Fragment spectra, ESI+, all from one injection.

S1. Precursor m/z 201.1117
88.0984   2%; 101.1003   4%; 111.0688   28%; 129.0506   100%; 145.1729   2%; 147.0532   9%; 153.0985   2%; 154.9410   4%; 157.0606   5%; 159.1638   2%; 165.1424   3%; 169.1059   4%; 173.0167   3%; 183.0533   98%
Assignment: Tentative composition C10H17O4+. A better scan would help confirm this. Much of the strong signal is not assigned to this ion. Elutes at 4.8 min.

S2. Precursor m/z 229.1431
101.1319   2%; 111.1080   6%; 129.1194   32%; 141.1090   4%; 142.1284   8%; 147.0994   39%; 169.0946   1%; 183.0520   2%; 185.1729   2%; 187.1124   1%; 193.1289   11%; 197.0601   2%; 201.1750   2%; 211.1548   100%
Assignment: Tentative composition C12H21O4+. A better scan would help confirm this. Much of the strong signal is not assigned to this ion. Elutes at 4.8 min.

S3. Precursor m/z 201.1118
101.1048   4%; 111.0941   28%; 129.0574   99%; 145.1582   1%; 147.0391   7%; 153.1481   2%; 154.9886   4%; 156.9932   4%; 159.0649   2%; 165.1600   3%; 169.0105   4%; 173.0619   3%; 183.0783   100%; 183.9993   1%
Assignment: Tentative composition C10H17O4+. A better scan would help confirm this. Much of the strong signal is not assigned to this ion. Elutes at 4.9 min.

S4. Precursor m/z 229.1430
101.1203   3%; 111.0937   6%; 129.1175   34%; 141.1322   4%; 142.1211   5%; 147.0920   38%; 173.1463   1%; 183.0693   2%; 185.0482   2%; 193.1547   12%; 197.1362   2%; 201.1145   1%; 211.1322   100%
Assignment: Tentative composition C12H21O4+. A better scan would help confirm this. (p = 0.81). Elutes at 5.0 min.
Peak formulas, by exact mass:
- 211.1322: C12H19O3+

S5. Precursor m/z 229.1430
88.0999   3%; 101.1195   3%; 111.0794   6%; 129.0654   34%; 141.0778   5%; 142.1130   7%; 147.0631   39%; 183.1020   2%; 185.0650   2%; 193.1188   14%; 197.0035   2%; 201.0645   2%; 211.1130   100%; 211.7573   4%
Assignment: Composition C12H21O4+; not identified further. A better scan would help confirm this. Much of the strong signal is not assigned to this ion. Elutes at 5.0 min.

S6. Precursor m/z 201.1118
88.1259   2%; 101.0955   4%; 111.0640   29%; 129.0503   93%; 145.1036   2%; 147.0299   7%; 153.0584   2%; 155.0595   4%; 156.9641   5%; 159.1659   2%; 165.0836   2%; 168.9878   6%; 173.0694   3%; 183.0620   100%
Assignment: Tentative composition C10H17O4+. A better scan would help confirm this. Much of the strong signal is not assigned to this ion. Elutes at 4.8 min.

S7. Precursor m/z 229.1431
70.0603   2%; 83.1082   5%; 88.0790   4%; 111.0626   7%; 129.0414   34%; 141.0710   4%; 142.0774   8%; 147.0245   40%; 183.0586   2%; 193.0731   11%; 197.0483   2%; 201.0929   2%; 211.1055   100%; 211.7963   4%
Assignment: Tentative composition C12H21O4+. A better scan would help confirm this. Much of the strong signal is not assigned to this ion. Elutes at 4.9 min.

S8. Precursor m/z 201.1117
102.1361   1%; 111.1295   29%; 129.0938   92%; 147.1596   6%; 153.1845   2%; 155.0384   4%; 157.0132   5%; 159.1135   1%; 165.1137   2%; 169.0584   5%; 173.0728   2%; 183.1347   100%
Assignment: Tentative composition C10H17O4+. A better scan would help confirm this. Much of the strong signal is not assigned to this ion. Elutes at 5.0 min.

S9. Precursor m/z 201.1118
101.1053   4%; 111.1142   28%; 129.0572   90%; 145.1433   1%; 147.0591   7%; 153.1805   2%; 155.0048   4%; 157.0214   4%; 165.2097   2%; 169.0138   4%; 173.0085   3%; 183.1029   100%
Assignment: Tentative composition C10H17O4+. A better scan would help confirm this. Much of the strong signal is not assigned to this ion. Elutes at 5.0 min.

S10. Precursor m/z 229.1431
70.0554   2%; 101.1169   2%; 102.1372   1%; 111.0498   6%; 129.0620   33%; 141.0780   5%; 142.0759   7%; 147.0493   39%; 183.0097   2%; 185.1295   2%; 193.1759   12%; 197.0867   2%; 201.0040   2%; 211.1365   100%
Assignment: Tentative composition C12H21O4+. A better scan would help confirm this. Much of the strong signal is not assigned to this ion. Elutes at 4.9 min.

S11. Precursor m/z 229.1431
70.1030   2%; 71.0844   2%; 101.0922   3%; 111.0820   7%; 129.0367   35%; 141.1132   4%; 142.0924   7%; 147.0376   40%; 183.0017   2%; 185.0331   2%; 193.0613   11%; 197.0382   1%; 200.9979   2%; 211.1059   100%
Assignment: Tentative composition C12H21O4+. A better scan would help confirm this. Much of the strong signal is not assigned to this ion. Elutes at 4.9 min.

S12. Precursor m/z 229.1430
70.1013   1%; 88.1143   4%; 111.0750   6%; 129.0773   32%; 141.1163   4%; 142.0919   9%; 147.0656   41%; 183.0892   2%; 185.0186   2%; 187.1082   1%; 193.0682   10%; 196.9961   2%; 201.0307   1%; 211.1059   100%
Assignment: Composition C12H21O4+; not identified further. A better scan would help confirm this. Much of the strong signal is not assigned to this ion. Elutes at 4.9 min.

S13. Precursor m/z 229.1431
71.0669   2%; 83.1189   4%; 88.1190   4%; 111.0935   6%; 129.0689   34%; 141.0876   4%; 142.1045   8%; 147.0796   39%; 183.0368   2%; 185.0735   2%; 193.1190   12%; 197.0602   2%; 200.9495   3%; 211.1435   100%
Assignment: Tentative composition C12H21O4+. A better scan would help confirm this. Much of the strong signal is not assigned to this ion. Elutes at 4.9 min.

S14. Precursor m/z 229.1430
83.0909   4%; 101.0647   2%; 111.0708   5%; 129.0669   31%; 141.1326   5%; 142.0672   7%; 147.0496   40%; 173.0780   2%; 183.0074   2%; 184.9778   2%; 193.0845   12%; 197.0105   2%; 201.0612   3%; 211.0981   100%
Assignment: Tentative composition C12H21O4+. A better scan would help confirm this. Much of the strong signal is not assigned to this ion. Elutes at 4.8 min.

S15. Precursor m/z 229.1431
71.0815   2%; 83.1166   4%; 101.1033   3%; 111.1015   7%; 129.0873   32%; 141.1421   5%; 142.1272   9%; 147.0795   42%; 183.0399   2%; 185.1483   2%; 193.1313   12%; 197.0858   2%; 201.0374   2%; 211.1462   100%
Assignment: Tentative composition C12H21O4+. A better scan would help confirm this. Much of the strong signal is not assigned to this ion. Elutes at 4.8 min.

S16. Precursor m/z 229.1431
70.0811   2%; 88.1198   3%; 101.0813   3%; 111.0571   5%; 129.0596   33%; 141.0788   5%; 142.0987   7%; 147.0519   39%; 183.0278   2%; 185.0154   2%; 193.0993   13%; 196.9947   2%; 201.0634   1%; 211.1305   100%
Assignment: Tentative composition C12H21O4+. A better scan would help confirm this. Elutes at 5.0 min.

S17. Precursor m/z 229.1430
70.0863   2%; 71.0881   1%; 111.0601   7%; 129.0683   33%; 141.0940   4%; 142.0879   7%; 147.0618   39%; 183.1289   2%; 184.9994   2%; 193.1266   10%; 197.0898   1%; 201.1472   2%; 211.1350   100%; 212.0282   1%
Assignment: Tentative composition C12H21O4+. A better scan would help confirm this. Elutes at 4.8 min.

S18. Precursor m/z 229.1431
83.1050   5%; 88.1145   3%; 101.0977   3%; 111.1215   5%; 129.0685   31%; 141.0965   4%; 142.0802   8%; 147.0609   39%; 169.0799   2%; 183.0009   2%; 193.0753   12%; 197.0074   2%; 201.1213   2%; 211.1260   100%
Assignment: Tentative composition C12H21O4+. A better scan would help confirm this. Much of the strong signal is not assigned to this ion. Elutes at 4.7 min.

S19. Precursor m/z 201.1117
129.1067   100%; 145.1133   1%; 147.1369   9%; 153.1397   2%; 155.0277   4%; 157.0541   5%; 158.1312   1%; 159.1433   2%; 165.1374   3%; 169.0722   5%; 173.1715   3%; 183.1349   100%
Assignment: Tentative composition C10H17O4+. A better scan would help confirm this. Much of the strong signal is not assigned to this ion. Elutes at 4.9 min.

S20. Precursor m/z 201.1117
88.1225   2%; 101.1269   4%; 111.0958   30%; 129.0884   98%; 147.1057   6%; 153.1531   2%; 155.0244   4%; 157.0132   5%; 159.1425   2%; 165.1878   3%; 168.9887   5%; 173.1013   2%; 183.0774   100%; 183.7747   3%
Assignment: Tentative composition C10H17O4+. A better scan would help confirm this. Much of the strong signal is not assigned to this ion. Elutes at 5.0 min.

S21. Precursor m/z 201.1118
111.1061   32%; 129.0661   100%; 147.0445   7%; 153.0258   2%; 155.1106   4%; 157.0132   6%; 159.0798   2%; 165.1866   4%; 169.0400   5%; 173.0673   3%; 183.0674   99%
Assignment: Tentative composition C10H17O4+. A better scan would help confirm this. Much of the strong signal is not assigned to this ion. Elutes at 4.9 min.

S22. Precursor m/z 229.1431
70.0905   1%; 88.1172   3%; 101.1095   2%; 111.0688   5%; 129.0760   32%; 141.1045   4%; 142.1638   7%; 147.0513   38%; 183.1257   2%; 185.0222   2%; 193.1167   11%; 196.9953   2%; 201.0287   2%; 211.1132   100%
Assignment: Tentative composition C12H21O4+. A better scan would help confirm this. Much of the strong signal is not assigned to this ion. Elutes at 4.9 min.

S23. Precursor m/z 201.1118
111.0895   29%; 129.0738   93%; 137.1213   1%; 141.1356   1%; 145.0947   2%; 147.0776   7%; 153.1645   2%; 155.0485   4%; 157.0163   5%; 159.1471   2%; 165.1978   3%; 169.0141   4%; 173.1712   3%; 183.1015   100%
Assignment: Tentative composition C10H17O4+. A better scan would help confirm this. Much of the strong signal is not assigned to this ion. Elutes at 4.9 min.

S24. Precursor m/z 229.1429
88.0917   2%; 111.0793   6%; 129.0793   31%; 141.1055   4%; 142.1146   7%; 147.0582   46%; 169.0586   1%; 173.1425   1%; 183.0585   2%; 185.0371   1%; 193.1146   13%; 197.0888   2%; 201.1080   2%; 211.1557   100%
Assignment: Tentative composition C12H21O4+. A better scan would help confirm this. Much of the strong signal is not assigned to this ion. Elutes at 5.0 min.

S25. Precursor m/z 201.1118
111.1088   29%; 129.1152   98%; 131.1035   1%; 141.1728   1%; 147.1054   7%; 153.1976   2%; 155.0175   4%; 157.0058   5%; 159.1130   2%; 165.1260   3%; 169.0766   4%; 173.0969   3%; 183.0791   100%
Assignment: Tentative composition C10H17O4+. A better scan would help confirm this. Much of the strong signal is not assigned to this ion. Elutes at 4.9 min.

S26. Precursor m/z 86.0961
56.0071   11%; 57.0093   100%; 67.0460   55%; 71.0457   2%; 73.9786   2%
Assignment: Tentative composition C5H12N+. Much of the strong signal is not assigned to this ion. Elutes at 5.0 min.

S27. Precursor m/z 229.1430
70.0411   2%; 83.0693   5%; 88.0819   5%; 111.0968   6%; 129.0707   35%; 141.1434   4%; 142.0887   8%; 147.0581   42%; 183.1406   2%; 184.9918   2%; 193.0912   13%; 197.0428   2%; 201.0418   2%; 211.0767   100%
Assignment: Composition C12H21O4+; not identified further. A better scan would help confirm this. Much of the strong signal is not assigned to this ion. Elutes at 4.7 min.

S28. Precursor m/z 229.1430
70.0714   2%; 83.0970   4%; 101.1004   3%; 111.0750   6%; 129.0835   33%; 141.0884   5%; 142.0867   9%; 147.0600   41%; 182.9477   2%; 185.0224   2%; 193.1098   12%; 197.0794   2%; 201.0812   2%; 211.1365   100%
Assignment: Tentative composition C12H21O4+. A better scan would help confirm this. Much of the strong signal is not assigned to this ion. Elutes at 4.8 min.

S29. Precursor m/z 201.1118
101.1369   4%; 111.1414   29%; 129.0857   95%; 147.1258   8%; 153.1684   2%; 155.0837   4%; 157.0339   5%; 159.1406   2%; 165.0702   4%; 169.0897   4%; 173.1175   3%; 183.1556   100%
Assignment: Tentative composition C10H17O4+. A better scan would help confirm this. Much of the strong signal is not assigned to this ion. Elutes at 4.9 min.

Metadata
Source: Homo sapiens
MS platform: LTQ Orbitrap Velos (Thermo Scientific)
Material: maternal plasma
Data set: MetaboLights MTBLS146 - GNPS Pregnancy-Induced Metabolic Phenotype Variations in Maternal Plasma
Keywords: Homo sapiens
Repository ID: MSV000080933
